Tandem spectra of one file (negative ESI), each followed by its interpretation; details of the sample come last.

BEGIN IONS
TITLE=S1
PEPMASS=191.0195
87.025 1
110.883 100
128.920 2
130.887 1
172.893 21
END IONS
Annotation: Tentative composition C6H7O7-. Much of the strong signal is not assigned to this ion. Elutes at 20.7 min. Collision energy 35.

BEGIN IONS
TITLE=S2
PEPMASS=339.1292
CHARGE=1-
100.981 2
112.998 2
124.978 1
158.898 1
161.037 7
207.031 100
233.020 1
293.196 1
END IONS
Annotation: Tentative composition C13H23O10-. This scan alone may not settle the call. Elutes at 20.9 min. Collision energy 35.

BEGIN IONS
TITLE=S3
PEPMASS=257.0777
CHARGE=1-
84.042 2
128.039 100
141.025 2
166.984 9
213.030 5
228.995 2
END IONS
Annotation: Tentative composition C10H13N2O6-. Estimated probability 0.83. Elutes at 21.2 min. Collision energy 35.

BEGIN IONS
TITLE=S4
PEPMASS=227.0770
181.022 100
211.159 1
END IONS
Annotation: Tentative composition C7H15O8-. This scan alone may not settle the call. Much of the strong signal is not assigned to this ion. Elutes at 21.4 min. Collision energy 35.

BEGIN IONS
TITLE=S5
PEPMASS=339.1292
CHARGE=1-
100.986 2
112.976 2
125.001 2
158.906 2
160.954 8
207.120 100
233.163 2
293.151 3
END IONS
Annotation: Ion formula C13H23O10-; adduct and structure open. This scan alone may not settle the call. Much of the strong signal is not assigned to this ion. Elutes at 21.6 min. Collision energy 35.

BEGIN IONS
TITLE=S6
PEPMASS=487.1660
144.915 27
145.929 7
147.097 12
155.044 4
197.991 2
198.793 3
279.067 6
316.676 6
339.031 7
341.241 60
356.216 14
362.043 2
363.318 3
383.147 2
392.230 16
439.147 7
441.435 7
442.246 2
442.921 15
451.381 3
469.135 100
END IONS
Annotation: Tentative composition C18H31O15-. This scan alone may not settle the call. Much of the strong signal is not assigned to this ion. Elutes at 21.8 min. Collision energy 35.

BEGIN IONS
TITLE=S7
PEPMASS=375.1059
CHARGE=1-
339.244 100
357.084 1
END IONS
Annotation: Tentative composition C13H24ClO10-. This ion alone may not settle the call. Much of the strong signal is not assigned to this ion. Elutes at 22.1 min. Collision energy 35.

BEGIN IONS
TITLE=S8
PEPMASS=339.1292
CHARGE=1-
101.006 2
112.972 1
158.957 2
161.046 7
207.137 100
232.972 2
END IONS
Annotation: Ion formula C13H23O10-; adduct and structure open. This scan alone may not settle the call. Much of the strong signal is not assigned to this ion. Elutes at 22.1 min. Collision energy 35.

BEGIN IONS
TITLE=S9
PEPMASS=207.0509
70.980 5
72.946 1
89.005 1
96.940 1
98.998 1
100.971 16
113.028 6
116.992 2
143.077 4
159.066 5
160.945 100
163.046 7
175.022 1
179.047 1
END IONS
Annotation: Tentative composition C7H11O7-. This ion alone may not settle the call. Much of the strong signal is not assigned to this ion. The spectrum may be mixed. Elutes at 22.2 min. Collision energy 35.

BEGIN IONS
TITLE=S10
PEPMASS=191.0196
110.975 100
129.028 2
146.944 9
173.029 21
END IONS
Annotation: Likely inorganic or metal-containing ion. Estimated probability 0.65. The spectrum may be mixed. Elutes at 22.4 min. Collision energy 35.

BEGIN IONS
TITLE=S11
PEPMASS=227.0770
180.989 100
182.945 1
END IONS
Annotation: Tentative composition C7H15O8-. This scan alone may not settle the call. Much of the strong signal is not assigned to this ion. Elutes at 22.7 min. Collision energy 35.

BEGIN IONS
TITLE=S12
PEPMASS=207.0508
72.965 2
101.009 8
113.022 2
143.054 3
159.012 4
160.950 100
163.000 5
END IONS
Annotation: Tentative composition C7H11O7-. Much of the strong signal is not assigned to this ion. The spectrum may be mixed. Elutes at 22.7 min. Collision energy 35.

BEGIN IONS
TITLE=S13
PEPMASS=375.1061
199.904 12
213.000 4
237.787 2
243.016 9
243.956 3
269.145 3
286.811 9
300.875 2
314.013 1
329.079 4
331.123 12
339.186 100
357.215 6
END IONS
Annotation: Tentative composition C13H24ClO10-. This ion alone may not settle the call. Much of the strong signal is not assigned to this ion. Elutes at 23.3 min. Collision energy 35.

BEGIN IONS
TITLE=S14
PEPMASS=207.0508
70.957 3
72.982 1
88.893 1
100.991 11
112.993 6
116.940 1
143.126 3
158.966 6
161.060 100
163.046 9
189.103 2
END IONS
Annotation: Tentative composition C7H11O7-. Much of the strong signal is not assigned to this ion. Elutes at 23.3 min. Collision energy 35.

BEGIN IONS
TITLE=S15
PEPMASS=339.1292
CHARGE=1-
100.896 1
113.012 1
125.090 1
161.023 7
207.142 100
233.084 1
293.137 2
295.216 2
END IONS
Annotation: Ion formula C13H23O10-; adduct and structure open. This scan alone may not settle the call. Much of the strong signal is not assigned to this ion. Elutes at 23.4 min. Collision energy 35.

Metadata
Listed for the study as a whole: Petroselinum crispum, blank sample
Acquired on: LTQ-FT (Thermo Fisher Scientific)
Sample metadata: treatment: cultivation shelf grown, 34S labeled; tissue: root; cultivar: Paramount; organism: Petroselinum crispum
Title: LC-MS analysis of parsley
Repository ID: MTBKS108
